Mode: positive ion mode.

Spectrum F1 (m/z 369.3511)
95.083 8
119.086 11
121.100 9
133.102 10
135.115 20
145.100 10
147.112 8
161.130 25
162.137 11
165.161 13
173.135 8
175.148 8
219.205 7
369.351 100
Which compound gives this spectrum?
Tentative composition C27H45+. Elutes at 13.1 min.

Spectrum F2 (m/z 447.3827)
135.080 18 C9H11O+
139.076 11
163.074 14 C10H11O2+
164.077 4
165.090 48 C10H13O2+
166.095 4
181.085 5 C10H13O3+
205.125 6
429.327 5
429.371 31 C29H49O2+ (loss of H2O)
430.381 6
445.241 16
445.371 6
447.383 100 C29H51O3+ precursor
Identity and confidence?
Ion C29H51O3+, likely [M+H]+ of C29H50O3; structure open. A better scan would help confirm this. Elutes at 13.1 min.
Possible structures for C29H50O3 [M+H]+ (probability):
  Tocopherylquinone, CC1=C(C)C(=O)C(CCC(C)(O)CCCC(C)CCCC(C)CCCC(C)C)=C(C)C1=O (30%)
  Cc1c(O)c(C)c2c(c1CO)OC(C)(CCCC(C)CCCC(C)CCCC(C)C)CC2 (14%)
  13-hydroxy-alpha-tocopherol, Cc1c(C)c2c(c(C)c1O)CCC(C)(CCCC(C)CCCC(C)CCCC(C)CO)O2 (8%)
  Cc1c(C)c2c(c(C)c1O)CCC(C)(CCCC(C)CC(O)CC(C)CCCC(C)C)O2 (6%)
  Cc1c(C)c2c(c(C)c1O)CCC(C)(CCCCCCCCCCCCCCCCO)O2 (5%)
  not listed (37%)

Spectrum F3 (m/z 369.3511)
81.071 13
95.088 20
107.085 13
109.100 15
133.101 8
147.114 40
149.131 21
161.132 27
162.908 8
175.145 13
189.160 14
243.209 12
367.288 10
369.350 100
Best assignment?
Ion formula C27H45+; adduct and structure open. Elutes at 13.1 min.

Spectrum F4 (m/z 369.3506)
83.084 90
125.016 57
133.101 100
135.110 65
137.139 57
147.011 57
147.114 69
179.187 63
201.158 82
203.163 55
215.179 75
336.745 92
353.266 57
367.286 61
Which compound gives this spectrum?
By mass alone: 133.101 C10H13+. Elutes at 13.2 min.

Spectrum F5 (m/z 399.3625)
85.102 1 C6H13+
95.086 2
97.064 9 C6H9O+
109.064 14 C7H9O+
123.080 2 C8H11O+
145.101 2 C11H13+
163.113 2
163.149 1
215.172 1
227.181 1
299.167 2
381.348 5 C28H45+ (loss of H2O)
397.287 2
399.360 100 C28H47O+ precursor
Best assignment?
Tentative composition C28H47O+. Likely class: Steroids and steroid derivatives. Elutes at 13.2 min.
Possible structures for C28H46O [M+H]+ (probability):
  CCC(C)CCCC(C)C1CCC2C3CCC4=CC(=O)CCC4(C)C3CCC12C (21%)
  CC(C)CCCC(C)C1CCC2C3C(C)CC4=CC(=O)CCC4(C)C3CCC12C (5%)
  campest-4-en-3-one, CC(C)C(C)CCC(C)C1CCC2C3CCC4=CC(=O)CCC4(C)C3CCC12C (5%)
  Dihydrotachysterol, CC1CCC(O)CC1=CC=C1CCCC2(C)C1CCC2C(C)C=CC(C)C(C)C (5%)
  CCC(CCCC(C)C)C1CCC2C3CCC4=CC(=O)CCC4(C)C3CCC12C (4%)
  not listed (60%)

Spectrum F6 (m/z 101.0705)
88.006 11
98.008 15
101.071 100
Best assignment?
Tentative composition C4H9N2O+. A better scan would help confirm this. Elutes at 13.2 min.

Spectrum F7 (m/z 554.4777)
76.039 19 C2H6NO2+
83.084 6 C6H11+
121.104 5
135.116 5 C10H15+
149.131 5 C11H17+
219.210 5 C16H27+
237.219 36 C16H29O+
266.249 5
312.253 100 C18H34NO3+
313.257 16
314.247 5
330.261 35 C18H36NO4+
331.265 6
554.476 41 C33H64NO5+ precursor
What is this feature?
[M+H]+ of C33H63NO5; a weak lead is CC(C)CCCCCCCCCCCC(=O)OC(CCCCCCCCCCC(C)C)CC(=O)NCC(=O)O or something close to it. Likely class: Carboxylic acids and derivatives. Elutes at 13.3 min.
Possible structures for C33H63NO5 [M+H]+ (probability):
  Topostin B-553, CCCCCCCCCCCCCC(CC(=O)NCC(=O)O)OC(=O)CCCCCCCCCCCC(C)C (17%)
  CC(C)CCCCCCCCCCCC(=O)OC(CCCCCCCCCCC(C)C)CC(=O)NCC(=O)O (14%)
  not listed (69%)

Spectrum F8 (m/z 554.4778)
76.038 14 C2H6NO2+
81.071 4
137.132 4 C10H17+
142.937 4
149.133 4
219.210 8 C16H27+
237.221 29
238.230 5
312.197 4
312.252 100 C18H34NO3+
313.252 12
330.264 32 C18H36NO4+
331.265 5
554.477 24 C33H64NO5+ precursor
Identity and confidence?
[M+H]+ of C33H63NO5; a weak lead is CC(C)CCCCCCCCCCCC(=O)OC(CCCCCCCCCCC(C)C)CC(=O)NCC(=O)O or something close to it. Likely class: Carboxylic acids and derivatives. Elutes at 13.3 min.
Possible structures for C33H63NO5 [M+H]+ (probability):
  Topostin B-553, CCCCCCCCCCCCCC(CC(=O)NCC(=O)O)OC(=O)CCCCCCCCCCCC(C)C (17%)
  CC(C)CCCCCCCCCCCC(=O)OC(CCCCCCCCCCC(C)C)CC(=O)NCC(=O)O (14%)
  not listed (69%)

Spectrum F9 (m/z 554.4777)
76.039 17 C2H6NO2+
107.086 5
123.113 4
135.117 8 C10H15+
137.131 4
142.937 5
219.207 13
237.195 7
237.221 20
312.251 100 C18H34NO3+
313.254 24
330.263 30 C18H36NO4+
551.641 6
554.477 36 C33H64NO5+ precursor
Best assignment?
Tentative composition C33H64NO5+. A better scan would help confirm this. Elutes at 13.3 min.
Possible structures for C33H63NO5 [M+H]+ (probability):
  Topostin B-553, CCCCCCCCCCCCCC(CC(=O)NCC(=O)O)OC(=O)CCCCCCCCCCCC(C)C (15%)
  2-(9-tetradecanoyloxyheptadecanoylamino)acetic acid, CCCCCCCCCCCCCC(=O)OC(CCCCCCCC)CCCCCCCC(=O)NCC(=O)O (5%)
  not listed (80%)

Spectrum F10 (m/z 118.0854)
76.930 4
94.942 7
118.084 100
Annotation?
Tentative composition C5H12NO2+. A better scan would help confirm this. Elutes at 13.3 min.

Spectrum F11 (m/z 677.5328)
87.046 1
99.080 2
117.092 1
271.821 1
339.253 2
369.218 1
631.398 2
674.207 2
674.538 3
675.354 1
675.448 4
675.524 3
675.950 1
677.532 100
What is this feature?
By mass alone: 99.080 C6H11O+. Elutes at 13.3 min.

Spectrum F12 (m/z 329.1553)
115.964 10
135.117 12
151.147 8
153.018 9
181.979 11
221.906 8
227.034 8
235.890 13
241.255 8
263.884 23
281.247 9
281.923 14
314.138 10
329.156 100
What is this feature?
By mass alone: 151.147 C11H19+, 135.117 C10H15+. Elutes at 13.4 min.

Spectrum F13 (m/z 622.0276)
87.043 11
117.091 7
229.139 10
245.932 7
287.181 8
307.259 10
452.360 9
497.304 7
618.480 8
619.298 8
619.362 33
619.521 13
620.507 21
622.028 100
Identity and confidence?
By mass alone: 117.091 C6H13O2+, 87.043 C4H7O2+. Elutes at 13.5 min.

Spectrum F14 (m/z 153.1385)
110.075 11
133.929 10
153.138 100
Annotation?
Tentative composition C9H17N2+. A better scan would help confirm this. Elutes at 13.5 min.

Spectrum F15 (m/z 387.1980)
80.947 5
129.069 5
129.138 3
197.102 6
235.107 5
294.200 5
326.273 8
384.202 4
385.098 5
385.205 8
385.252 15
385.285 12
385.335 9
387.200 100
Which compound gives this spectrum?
By mass alone: 129.138 C7H17N2+, 129.069 C10H9+. Elutes at 13.5 min.

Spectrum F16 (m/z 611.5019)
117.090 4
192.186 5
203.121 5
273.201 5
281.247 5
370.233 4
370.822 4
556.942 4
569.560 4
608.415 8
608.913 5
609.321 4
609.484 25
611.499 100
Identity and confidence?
Tentative composition C40H67O4+. Elutes at 13.5 min.

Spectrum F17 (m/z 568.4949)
76.039 24 C2H6NO2+
233.227 28
251.232 17
282.275 46
283.279 21
300.288 18 C18H38NO2+
310.308 51 C20H40NO+
326.266 100 C19H36NO3+
327.284 17
344.279 46 C19H38NO4+
565.436 21
565.571 32
566.573 36
568.486 32 C34H66NO5+ precursor
Annotation?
Ion C34H66NO5+, likely [M+H]+ of C34H65NO5; structure open. A better scan would help confirm this. Elutes at 13.6 min.
Possible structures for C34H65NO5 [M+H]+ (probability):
  CC(C)CCCCCCCCCCCC(=O)OC(CCCCCCCCCCCC(C)C)CC(=O)NCC(=O)O (41%)
  CCCCCCCCCCCCCCC(CC(=O)NCC(=O)O)OC(=O)CCCCCCCCCCCC(C)C (4%)
  not listed (55%)

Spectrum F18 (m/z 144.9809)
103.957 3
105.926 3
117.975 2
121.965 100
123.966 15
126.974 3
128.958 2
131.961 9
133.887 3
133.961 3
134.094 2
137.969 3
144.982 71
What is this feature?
Reads as inorganic or metal-containing ion. Elutes at 13.6 min.

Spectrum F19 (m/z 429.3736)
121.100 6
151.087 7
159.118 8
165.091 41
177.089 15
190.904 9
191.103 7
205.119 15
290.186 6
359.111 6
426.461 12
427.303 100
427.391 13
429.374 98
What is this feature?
By mass alone: 165.091 C10H13O2+. Elutes at 13.6 min.

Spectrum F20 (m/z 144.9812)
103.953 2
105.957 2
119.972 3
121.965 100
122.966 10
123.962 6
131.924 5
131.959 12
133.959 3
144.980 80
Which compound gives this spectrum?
Reads as inorganic or metal-containing ion. Elutes at 13.6 min.

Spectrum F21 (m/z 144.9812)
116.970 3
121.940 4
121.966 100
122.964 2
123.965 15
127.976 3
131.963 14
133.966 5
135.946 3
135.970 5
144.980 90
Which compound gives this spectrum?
Reads as inorganic or metal-containing ion. Elutes at 13.6 min.

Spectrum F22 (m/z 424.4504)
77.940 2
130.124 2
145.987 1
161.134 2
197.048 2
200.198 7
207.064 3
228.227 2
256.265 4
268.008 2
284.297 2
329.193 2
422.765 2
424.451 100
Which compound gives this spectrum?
Tentative composition C28H58NO+. A better scan would help confirm this. Elutes at 13.7 min.

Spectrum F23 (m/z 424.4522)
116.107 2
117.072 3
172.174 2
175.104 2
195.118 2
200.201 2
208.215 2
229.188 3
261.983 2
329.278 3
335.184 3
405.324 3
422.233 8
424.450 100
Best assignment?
Tentative composition C28H58NO+. A better scan would help confirm this. Elutes at 13.8 min.

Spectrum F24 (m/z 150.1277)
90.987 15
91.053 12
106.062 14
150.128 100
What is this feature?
Tentative composition C10H16N+. Elutes at 13.8 min.

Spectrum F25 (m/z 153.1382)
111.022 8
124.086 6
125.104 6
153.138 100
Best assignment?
Tentative composition C9H17N2+. Elutes at 13.8 min.

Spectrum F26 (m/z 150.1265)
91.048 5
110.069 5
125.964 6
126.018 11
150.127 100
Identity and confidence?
Tentative composition C10H16N+. A better scan would help confirm this. Elutes at 13.8 min.

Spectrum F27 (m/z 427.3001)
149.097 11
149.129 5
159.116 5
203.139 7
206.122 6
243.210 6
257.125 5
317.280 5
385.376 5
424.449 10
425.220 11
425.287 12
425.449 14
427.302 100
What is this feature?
By mass alone: 159.116 C12H15+. Elutes at 14.0 min.

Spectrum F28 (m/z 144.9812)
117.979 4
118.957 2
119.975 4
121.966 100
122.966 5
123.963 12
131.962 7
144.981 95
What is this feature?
Reads as inorganic or metal-containing ion. Elutes at 14.2 min.

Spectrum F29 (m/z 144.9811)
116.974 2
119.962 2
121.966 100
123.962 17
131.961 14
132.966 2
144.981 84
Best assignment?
Reads as inorganic or metal-containing ion. Elutes at 14.2 min.

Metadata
Species: Mus musculus
Acquired on: maXis
Study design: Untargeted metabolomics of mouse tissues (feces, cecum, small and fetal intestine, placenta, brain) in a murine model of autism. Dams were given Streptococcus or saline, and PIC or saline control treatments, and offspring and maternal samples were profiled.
Material: feces
Treatment: control with PIC
Title: CalTech murine model autism study
